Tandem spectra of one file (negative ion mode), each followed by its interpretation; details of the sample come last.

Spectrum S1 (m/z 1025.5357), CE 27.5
71.011 / 19, 71.016 / 7, 73.027 / 4, 75.006 / 8, 83.011 / 10, 85.027 / 15, 85.032 / 4, 87.006 / 6, 96.957 / 7, 99.006 / 11, 101.021 / 5, 113.021 / 10, 131.032 / 5, 143.031 / 5, 205.071 / 3, 245.067 / 6 C10H13O7-, 449.162 / 8 C26H25O7-, 465.375 / 3, 921.524 / 100 C49H77O16-, 922.528 / 18, 965.513 / 4 C50H77O18- (C2H4O2 lost), 1025.535 / 45 C52H81O20- precursor
Interpretation: Tentative composition C52H81O20-.

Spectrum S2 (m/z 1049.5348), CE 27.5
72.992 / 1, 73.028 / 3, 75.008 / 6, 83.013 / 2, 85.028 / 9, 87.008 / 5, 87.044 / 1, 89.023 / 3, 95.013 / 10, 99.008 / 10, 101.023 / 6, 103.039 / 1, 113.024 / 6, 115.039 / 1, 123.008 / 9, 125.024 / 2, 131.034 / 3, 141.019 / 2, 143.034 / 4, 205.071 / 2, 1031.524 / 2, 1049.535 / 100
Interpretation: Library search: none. Formula: undetermined. Losses from the precursor: H2O to 1031.524.

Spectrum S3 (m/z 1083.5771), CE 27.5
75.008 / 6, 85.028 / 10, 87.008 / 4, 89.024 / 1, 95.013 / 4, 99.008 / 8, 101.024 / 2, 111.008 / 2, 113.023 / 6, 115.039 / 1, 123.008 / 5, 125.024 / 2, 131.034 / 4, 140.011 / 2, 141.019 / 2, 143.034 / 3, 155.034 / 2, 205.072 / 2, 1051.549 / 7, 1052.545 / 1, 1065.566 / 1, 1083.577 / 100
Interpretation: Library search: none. Formula: undetermined. Losses from the precursor: H2O to 1065.566, CH4O to 1051.549.

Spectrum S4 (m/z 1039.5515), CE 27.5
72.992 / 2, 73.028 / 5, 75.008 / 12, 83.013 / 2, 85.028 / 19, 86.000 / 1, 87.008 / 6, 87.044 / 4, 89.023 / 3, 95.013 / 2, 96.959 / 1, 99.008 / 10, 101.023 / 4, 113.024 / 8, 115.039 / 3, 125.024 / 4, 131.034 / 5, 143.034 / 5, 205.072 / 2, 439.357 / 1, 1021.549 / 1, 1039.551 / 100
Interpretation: Tentative composition C53H83O20-.

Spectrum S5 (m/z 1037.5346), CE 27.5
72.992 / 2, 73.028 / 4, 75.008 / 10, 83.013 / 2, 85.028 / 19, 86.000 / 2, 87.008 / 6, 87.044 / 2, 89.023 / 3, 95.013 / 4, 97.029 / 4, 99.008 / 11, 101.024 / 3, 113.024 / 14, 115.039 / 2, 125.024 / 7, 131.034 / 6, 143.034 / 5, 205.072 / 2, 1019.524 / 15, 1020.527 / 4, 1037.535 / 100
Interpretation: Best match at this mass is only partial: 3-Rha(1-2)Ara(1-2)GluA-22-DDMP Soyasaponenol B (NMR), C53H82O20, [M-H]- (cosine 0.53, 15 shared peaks). Formula: undetermined. Losses from the precursor: H2O to 1019.524.

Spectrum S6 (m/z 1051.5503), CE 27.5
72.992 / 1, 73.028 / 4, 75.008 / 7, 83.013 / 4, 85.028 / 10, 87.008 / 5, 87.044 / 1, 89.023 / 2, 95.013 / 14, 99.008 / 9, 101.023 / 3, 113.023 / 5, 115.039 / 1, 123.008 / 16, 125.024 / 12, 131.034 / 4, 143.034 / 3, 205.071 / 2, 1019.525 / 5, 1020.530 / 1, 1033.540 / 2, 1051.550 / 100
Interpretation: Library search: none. Formula: undetermined. Losses from the precursor: H2O to 1033.540, CH4O to 1019.525.

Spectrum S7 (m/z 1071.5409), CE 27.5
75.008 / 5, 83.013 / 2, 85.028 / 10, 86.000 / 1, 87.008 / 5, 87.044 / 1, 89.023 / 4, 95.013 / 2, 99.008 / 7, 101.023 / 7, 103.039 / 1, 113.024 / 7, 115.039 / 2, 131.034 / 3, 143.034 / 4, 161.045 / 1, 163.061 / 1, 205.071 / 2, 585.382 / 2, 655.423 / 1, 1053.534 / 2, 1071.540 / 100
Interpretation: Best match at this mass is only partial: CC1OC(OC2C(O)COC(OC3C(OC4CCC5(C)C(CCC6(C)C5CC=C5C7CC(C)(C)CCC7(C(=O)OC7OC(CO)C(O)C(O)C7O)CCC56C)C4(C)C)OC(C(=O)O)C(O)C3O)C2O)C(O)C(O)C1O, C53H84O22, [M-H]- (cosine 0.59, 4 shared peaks). Formula: undetermined. Losses from the precursor: H2O to 1053.534.

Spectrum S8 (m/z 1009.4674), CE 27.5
71.013 / 26, 72.992 / 2, 73.028 / 7, 75.008 / 11, 83.013 / 4, 85.028 / 21, 87.008 / 7, 87.044 / 2, 89.023 / 3, 95.013 / 3, 99.008 / 14, 101.023 / 3, 113.024 / 10, 115.039 / 3, 131.034 / 6 C5H7O4-, 143.034 / 4 C6H7O4-, 205.072 / 2, 509.327 / 3, 965.477 / 100 C51H65N8O11- (CO2 lost), 966.480 / 21
Interpretation: Tentative composition C52H65N8O13-.

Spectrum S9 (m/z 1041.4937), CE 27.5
72.992 / 2, 73.028 / 6, 75.008 / 9, 83.013 / 3, 85.028 / 14, 87.008 / 7, 89.023 / 5, 95.013 / 3, 99.008 / 11, 101.023 / 10, 113.024 / 10 C5H5O3-, 125.024 / 3, 131.034 / 4 C5H7O4-, 137.024 / 2, 143.034 / 4 C6H7O4-, 151.003 / 2, 205.071 / 2, 979.493 / 2, 997.504 / 100 C50H77O20- (CO2 lost), 998.506 / 22
Interpretation: Tentative composition C51H77O22-.

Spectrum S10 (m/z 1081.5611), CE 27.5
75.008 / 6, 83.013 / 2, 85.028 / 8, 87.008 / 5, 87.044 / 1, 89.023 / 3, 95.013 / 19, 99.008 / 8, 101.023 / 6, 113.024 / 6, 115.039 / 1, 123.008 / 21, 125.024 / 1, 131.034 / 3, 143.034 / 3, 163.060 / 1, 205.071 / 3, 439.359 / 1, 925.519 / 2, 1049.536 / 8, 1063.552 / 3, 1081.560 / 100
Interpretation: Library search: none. Formula: undetermined. Losses from the precursor: H2O to 1063.552, CH4O to 1049.536.

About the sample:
Organism listed for the study: Ormosia hosiei
Acquired on: Q Exactive
Study: Reference metabolome of Ormosia hosiei, several tissues, redundant spectra removed
